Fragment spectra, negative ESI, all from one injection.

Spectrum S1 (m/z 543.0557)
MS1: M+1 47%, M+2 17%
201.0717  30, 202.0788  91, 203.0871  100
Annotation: Candidate ion formulas, none certain: C20H19N2O14S- (85% of fragment height). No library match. RT 1.4 min. Collision energy 40.

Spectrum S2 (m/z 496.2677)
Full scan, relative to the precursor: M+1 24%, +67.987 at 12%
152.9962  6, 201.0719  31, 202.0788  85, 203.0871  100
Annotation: Tentatively the lipid LPS 16:0 (C22H44NO9P, [M-H]-). RT 1.3 min. Collision energy 40.
Annotated peaks: 152.9962 C3H6O5P-

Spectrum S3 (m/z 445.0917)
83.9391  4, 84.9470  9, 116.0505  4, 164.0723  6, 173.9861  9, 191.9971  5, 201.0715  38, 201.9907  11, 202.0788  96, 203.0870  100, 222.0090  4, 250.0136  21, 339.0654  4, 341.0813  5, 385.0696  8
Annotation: Candidate ion formulas, none certain: C20H18ClN4O6- (81% of fragment height). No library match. RT 2.1 min. Collision energy 40.

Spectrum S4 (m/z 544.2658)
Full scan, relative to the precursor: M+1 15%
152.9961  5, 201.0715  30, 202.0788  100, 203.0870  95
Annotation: Likely the lipid LPS 18:1 (C24H46NO9P, [M+Na-2H]-). This ion alone may not settle the call. RT 1.4 min. Collision energy 40.

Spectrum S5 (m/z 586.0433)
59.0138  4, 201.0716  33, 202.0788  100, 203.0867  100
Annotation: Formula: undetermined. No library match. RT 2.1 min. Collision energy 40.

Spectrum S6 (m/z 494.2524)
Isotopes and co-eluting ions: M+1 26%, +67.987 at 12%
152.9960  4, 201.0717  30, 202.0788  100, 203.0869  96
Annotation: C22H41NO9P-; most likely C22H42NO9P as [M-H]-. No structure assigned. Likely class: Glycerophospholipids. RT 1.4 min. Collision energy 40.
Annotated peaks: 152.9960 C3H6O5P-

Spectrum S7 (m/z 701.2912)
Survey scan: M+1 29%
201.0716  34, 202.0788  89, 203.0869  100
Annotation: Candidate ion formulas, none certain: C39H43ClFN4O5- (84% of fragment height); C39H47N2O6P2- (84% of fragment height). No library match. RT 1.4 min. Collision energy 40.

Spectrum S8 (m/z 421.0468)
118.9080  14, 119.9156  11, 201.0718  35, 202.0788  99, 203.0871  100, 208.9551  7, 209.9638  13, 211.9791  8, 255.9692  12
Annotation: Reads as copper adduct ion (CuC12H24NO9S-). RT 2.1 min. Collision energy 40.

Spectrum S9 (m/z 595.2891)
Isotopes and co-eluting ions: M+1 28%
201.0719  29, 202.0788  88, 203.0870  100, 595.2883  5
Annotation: Tentatively the lipid LPI 18:2 (C27H49O12P, [M-H]-). RT 1.3 min. Collision energy 40.

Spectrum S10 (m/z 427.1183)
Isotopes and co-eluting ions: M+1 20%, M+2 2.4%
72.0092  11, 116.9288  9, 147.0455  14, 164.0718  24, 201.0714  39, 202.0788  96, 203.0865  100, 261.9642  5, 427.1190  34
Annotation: Low-mass fragments fit 72.0092 C2H2NO2-. Candidate ion formulas, none certain: C18H23N2O8S- (77% of fragment height). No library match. RT 2.1 min. Collision energy 40.

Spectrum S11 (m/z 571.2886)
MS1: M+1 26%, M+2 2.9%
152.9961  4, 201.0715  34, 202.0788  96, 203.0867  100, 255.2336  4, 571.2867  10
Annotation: Tentatively the lipid LPI 16:0 (C25H49O12P, [M-H]-). RT 1.5 min. Collision energy 40.
Annotated peaks: 571.2867 precursor; 255.2336 C16H31O2-; 152.9961 C3H6O5P-

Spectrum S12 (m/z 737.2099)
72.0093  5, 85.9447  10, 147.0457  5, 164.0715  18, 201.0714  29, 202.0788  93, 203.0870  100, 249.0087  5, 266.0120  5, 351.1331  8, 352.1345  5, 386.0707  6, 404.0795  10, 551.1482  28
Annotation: Formula: undetermined. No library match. RT 2.1 min. Collision energy 40.

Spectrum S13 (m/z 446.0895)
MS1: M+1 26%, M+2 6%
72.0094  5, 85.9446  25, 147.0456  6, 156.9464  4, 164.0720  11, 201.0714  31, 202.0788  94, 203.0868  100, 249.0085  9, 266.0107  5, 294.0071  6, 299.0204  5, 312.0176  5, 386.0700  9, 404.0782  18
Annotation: Mass differences fit C2H2O to 404.0782. Low-mass fragments fit 72.0094 C2H2NO2-. Formula: undetermined. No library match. RT 2.1 min. Collision energy 40.

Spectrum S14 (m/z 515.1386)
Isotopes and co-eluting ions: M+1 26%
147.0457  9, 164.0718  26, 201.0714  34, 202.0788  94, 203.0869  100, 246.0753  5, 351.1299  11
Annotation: Reads as copper adduct ion (CuC15H33N4O10Na-). RT 2.1 min. Collision energy 40.

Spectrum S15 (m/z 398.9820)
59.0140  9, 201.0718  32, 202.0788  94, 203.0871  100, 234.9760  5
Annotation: Reads as copper adduct ion (CuC12H16O9S-). RT 2.0 min. Collision energy 40.

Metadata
MS platform: Thermo Orbitrap Exploris 120
Run type: pooled QC
Sample metadata: chromatography: HILIC; Atlantis Premier BEH Z-HILIC Column (2.1 × 100 mm, 1.7 μm); material: Colon
Project: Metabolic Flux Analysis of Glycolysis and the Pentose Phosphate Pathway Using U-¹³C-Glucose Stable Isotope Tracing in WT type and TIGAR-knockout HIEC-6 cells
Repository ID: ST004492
